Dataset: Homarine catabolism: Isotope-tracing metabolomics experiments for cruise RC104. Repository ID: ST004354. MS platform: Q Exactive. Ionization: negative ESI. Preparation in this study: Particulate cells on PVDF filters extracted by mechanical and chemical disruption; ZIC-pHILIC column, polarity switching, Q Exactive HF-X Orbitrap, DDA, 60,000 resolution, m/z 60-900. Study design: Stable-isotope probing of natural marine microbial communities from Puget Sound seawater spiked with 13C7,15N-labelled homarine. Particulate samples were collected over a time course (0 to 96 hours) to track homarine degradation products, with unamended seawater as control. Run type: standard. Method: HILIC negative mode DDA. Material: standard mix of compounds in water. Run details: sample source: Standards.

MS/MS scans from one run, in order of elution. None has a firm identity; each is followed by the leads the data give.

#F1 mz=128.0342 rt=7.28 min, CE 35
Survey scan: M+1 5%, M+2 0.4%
peaks = [(64.023, 1), (73.986, 1, "CNO3- loss of C4H6"), (82.029, 2, "C4H4NO- loss of CH2O2"), (87.108, 1), (128.034, 100, "C5H6NO3- precursor")]
Best ion formula, uncertain: C5H6NO3-.

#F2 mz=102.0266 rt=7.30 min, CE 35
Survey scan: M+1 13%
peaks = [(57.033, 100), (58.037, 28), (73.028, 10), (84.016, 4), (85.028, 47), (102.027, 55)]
Not annotated.

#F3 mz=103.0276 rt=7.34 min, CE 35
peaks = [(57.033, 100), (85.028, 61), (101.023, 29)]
Best ion formula, uncertain: C4H4N2Na-. Another ion of the same compound would help confirm this. Much of the strong signal is not assigned to this ion. The spectrum may be mixed.

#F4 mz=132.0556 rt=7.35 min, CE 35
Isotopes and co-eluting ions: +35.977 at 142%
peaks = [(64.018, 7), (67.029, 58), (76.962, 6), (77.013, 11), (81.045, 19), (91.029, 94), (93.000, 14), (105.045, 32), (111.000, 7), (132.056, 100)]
Losses from the precursor: HCN to 105.045. Formula candidates: C7H6N3- 0.82. The first would be C7H7N3 as [M-H]-. Assuming C7H6N3-: fragment formulas: 105.045 C6H5N2-, 91.029 C5H3N2-, 77.013 C4HN2-, 67.029 C3H3N2-, 64.018 C4H2N-.

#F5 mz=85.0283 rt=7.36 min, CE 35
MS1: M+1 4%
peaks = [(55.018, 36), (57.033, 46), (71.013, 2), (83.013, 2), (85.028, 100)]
Losses from the precursor: CO to 57.033, CH2O to 55.018. By mass alone: 71.013 C3H3O2-, 57.033 C3H5O-, 55.018 C3H3O-.

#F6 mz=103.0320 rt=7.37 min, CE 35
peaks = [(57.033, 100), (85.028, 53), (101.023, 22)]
Unknown. The spectrum may be mixed.

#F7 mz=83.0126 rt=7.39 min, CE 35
peaks = [(55.018, 33, "C3H3O- loss of CO"), (68.000, 5), (71.013, 5), (73.041, 3), (73.047, 4), (73.049, 3), (83.013, 100, "C4H3O2- precursor")]
Best ion formula, uncertain: C4H3O2-. The spectrum may be mixed.

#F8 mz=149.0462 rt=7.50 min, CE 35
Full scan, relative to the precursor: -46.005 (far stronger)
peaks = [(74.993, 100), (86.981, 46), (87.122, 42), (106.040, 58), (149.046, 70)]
Best ion formula, uncertain: C6H5N4O-.

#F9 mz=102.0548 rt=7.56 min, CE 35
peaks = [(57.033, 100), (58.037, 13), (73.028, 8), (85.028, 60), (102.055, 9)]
Losses from the precursor: NH3 to 85.028, CH3NO to 57.033. By mass alone: 73.028 C3H5O2-, 57.033 C3H5O-. The spectrum may be mixed.

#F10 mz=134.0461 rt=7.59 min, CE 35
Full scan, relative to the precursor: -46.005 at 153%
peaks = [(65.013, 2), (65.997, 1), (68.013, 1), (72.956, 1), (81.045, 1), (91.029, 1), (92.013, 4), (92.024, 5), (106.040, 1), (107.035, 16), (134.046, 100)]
Losses from the precursor: HCN to 107.035. By mass alone: 68.013 C3H2NO-.

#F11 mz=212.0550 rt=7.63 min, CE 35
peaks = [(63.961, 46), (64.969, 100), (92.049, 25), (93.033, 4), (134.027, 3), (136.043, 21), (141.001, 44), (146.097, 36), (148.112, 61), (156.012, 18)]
Unassigned. The spectrum may be mixed.

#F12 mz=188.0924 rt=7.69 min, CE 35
peaks = [(56.995, 10), (72.962, 3), (73.028, 18, "C3H5O2- loss of C5H9NO2"), (73.107, 3), (74.993, 7), (102.055, 100, "C4H8NO2- loss of C4H6O2"), (114.055, 6, "C5H8NO2- loss of C3H6O2"), (129.999, 7), (148.043, 8), (148.961, 5), (158.012, 4), (186.062, 17), (188.092, 13, "C8H14NO4- precursor")]
Ion C8H14NO4-, likely [M-H]- of C8H15NO4; structure open. A better scan would help confirm this.

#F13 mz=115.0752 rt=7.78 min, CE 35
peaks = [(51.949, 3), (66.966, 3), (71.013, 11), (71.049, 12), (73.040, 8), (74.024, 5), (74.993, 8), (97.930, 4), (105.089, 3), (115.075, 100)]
Ion C6H11O2-, likely [M-H]- of C6H12O2; structure open.

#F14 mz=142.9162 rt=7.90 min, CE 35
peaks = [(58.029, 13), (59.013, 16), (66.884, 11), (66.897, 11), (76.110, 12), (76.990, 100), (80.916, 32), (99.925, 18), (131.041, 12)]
No annotation.

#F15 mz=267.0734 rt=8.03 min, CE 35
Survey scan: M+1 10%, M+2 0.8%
peaks = [(135.030, 100, "C5H3N4O- loss of C5H8O4"), (267.074, 53, "C10H11N4O5- precursor")]
[M-H]- of C10H12N4O5; best candidate, uncertain: Inosine, O=c1nc[nH]c2c1ncn2C1OC(CO)C(O)C1O. A better scan would help confirm this.
Chance of each structure for C10H12N4O5 [M-H]-: 68% Inosine, O=c1nc[nH]c2c1ncn2C1OC(CO)C(O)C1O; 8% Allopurinol riboside, OCC1OC(n2ncc3c(O)ncnc32)C(O)C1O; 3% 2-(hydroxymethyl)-5-(2-hydroxypurin-9-yl)oxolane-3,4-diol, O=c1nc2c(c[nH]1)ncn2C1OC(CO)C(O)C1O; 21% other

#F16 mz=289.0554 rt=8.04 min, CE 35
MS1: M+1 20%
peaks = [(101.023, 15, "C4H5O3- loss of C6H5N4NaO2"), (134.022, 9), (135.030, 12, "C5H3N4O- loss of C5H7NaO4"), (157.012, 100)]
[M+Na-2H]- of C10H12N4O5; best candidate, uncertain: Inosine, O=c1nc[nH]c2c1ncn2C1OC(CO)C(O)C1O. Another ion of the same compound would help confirm this.

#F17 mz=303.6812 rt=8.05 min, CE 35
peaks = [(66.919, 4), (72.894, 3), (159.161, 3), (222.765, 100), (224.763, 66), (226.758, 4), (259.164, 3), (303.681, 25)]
Reads as inorganic or metal-containing ion.

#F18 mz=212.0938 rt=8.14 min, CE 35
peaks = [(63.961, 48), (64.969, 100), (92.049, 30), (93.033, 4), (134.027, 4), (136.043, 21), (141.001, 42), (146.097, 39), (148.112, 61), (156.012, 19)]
By mass alone: 148.112 C10H14N-, 146.097 C10H12N-, 92.049 C6H6N-. The spectrum may be mixed.

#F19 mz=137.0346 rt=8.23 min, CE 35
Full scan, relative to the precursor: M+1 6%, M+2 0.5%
peaks = [(66.034, 4), (93.045, 100, "C5H5N2- loss of CO2"), (137.035, 14, "C6H5N2O2- precursor")]
Best ion formula, uncertain: C6H5N2O2-.
Chance of each structure for C6H6N2O2 [M-H]-: 33% 2-aminonicotinic acid, Nc1ncccc1C(=O)O; 67% other

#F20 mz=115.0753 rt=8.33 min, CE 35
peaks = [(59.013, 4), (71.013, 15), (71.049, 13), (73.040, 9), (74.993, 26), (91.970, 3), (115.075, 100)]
Best ion formula, uncertain: C6H11O2-. A better scan would help confirm this.

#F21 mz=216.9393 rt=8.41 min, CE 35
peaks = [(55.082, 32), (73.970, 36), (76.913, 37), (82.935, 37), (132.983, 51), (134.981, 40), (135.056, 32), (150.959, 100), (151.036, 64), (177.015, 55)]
Reads as inorganic or metal-containing ion.

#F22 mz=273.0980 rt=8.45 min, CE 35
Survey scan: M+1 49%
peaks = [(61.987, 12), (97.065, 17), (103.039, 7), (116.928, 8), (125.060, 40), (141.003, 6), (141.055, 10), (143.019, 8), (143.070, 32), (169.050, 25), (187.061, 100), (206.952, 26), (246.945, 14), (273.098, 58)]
Losses from the precursor: C6H8O6 to 97.065. By mass alone: 103.039 C4H7O3-.

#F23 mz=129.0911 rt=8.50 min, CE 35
peaks = [(65.013, 21), (85.028, 29, "C4H5O2- loss of C3H8"), (85.065, 22, "C5H9O- loss of C2H4O"), (100.122, 19), (129.091, 100, "C7H13O2- precursor")]
Best ion formula, uncertain: C7H13O2-.
Chance of each structure for C7H14O2 [M-H]-: 33% 2-methylhexanoic acid, CCCCC(C)C(=O)O; 67% other

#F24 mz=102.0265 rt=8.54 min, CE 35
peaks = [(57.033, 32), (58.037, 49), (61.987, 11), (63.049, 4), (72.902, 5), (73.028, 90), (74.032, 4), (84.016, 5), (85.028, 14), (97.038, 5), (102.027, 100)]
Losses from the precursor: CO2 to 58.037. The spectrum may be mixed.

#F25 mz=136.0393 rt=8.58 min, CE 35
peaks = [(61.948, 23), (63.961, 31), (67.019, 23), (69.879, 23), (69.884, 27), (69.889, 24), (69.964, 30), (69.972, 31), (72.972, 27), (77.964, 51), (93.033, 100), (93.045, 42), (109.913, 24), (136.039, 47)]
Best ion formula, uncertain: C7H6NO2-. A better scan would help confirm this.

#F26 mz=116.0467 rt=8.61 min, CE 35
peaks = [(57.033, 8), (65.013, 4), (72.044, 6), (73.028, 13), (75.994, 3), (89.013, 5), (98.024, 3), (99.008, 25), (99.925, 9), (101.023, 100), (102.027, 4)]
Best ion formula, uncertain: C3H6N3O2-. The spectrum may be mixed.

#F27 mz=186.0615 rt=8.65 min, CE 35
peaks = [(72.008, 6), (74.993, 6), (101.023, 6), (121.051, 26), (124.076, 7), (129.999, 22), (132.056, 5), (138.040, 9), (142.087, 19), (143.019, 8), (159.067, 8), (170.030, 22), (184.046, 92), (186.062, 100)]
Losses from the precursor: C4H8 to 129.999.

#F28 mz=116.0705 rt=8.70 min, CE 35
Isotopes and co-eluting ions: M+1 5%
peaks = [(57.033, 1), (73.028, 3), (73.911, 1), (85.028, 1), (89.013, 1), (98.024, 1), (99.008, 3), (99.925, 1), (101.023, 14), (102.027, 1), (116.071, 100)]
Best ion formula, uncertain: C5H10NO2-.

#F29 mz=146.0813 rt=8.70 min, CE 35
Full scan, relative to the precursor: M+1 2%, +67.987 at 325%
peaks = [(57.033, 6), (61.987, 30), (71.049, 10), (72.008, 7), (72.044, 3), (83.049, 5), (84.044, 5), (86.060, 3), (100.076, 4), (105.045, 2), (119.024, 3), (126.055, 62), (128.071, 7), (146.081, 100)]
Composition C6H12NO3-; not identified further.
